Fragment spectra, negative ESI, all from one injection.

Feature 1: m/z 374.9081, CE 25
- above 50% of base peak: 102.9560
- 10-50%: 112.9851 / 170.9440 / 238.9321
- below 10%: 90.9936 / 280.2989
Reads as salt cluster ion (C5H5O10ClNa5-). (p = 0.97). tR 18.9 min.

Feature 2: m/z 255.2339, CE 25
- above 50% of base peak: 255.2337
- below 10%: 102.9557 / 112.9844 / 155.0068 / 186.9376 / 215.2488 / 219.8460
Tentative composition C16H31O2-. A better scan would help confirm this. tR 18.9 min.

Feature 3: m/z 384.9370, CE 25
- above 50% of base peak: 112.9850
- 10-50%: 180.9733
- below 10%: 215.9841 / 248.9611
Reads as salt cluster ion (C6O6F9Na2-). (p = 0.96). tR 18.9 min.

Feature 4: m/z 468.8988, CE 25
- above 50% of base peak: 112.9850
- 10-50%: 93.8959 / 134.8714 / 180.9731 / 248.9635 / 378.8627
Reads as salt cluster ion (C7H3O10F6Na3K-). (p = 0.67). tR 18.9 min.

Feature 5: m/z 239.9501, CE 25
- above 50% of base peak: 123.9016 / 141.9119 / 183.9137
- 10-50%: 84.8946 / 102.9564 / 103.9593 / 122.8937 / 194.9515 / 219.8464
Reads as inorganic or metal-containing ion. (p = 0.80). tR 18.9 min.

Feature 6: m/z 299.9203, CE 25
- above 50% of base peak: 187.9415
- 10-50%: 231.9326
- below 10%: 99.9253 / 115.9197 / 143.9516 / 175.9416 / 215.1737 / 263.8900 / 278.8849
Reads as inorganic or metal-containing ion. (p = 0.80). tR 18.9 min.

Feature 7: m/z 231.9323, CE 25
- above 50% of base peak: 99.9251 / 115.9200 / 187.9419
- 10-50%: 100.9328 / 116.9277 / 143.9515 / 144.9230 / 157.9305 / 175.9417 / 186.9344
Reads as inorganic or metal-containing ion. (p = 0.80). tR 18.9 min.

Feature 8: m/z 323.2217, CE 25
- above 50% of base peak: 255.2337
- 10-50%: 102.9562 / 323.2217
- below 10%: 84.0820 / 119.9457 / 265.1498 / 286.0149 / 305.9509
Tentative composition C17H32NaO4-. Another ion of the same compound would help confirm this. (p = 0.84). tR 18.9 min.
Fragment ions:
  323.2217 C17H32NaO4- precursor
  255.2337 C16H31O2-

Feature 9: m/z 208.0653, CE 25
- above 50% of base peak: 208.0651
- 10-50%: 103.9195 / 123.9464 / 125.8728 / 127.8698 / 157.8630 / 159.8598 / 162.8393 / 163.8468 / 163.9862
Reads as inorganic or metal-containing ion. (p = 0.80) The spectrum may be mixed. tR 18.9 min.

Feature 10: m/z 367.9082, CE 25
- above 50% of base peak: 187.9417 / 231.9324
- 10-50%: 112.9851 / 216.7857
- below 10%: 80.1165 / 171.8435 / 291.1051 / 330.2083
Reads as inorganic or metal-containing ion. (p = 0.80). tR 18.9 min.

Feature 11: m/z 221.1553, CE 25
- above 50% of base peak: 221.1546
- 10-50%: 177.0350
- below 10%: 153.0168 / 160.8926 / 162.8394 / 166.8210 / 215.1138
Composition C14H21O2-; not identified further. Possibly formed in the source. The spectrum may be mixed. tR 18.9 min.

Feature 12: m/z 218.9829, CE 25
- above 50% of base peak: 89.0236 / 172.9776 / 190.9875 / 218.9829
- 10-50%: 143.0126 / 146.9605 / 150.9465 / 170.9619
Reads as inorganic or metal-containing ion. (p = 0.80). tR 18.9 min.

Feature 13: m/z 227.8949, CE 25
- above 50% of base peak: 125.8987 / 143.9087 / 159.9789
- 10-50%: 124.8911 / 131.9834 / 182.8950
Reads as inorganic or metal-containing ion. (p = 0.80). tR 18.9 min.

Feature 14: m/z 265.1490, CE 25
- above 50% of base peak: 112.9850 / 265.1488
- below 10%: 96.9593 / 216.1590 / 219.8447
Tentative composition C12H25O4S-. tR 18.9 min.

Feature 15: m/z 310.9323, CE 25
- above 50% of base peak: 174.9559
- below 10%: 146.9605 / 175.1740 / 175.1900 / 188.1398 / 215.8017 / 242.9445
Reads as inorganic or metal-containing ion. (p = 0.80) The spectrum may be mixed. tR 18.9 min.

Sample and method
Source: Homo sapiens
Acquired on: ABI Sciex 6600 TripleTOF
Preparation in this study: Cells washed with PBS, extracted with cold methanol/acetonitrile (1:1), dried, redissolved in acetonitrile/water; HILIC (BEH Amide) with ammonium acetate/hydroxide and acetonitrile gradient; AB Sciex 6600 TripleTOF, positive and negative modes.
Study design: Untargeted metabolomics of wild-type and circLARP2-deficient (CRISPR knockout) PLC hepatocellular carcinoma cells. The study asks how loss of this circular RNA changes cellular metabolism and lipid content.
Material: Cultured cells
Genotype: circLARP2 knockout
Strain: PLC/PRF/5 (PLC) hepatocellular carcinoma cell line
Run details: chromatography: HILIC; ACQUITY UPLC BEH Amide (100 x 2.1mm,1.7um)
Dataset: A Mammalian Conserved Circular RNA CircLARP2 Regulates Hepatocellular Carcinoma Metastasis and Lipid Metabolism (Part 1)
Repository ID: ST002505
